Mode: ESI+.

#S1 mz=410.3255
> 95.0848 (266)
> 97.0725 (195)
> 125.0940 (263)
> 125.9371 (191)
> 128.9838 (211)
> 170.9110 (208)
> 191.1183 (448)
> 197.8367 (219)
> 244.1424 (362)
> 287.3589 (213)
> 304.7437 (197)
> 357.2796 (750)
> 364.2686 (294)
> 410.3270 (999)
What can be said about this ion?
Tentative composition C24H44NO4+. tR 3.8 min.

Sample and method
Organism or sample type: Homo sapiens
Acquired on: LTQ Velos ETD
Study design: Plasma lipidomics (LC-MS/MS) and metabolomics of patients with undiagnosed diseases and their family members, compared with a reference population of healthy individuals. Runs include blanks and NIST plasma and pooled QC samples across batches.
This injection: clinical group: undiagnosed disease network participant (proband or relative); method: LC-MS/MS lipidomics, positive mode; material: blood plasma
Title: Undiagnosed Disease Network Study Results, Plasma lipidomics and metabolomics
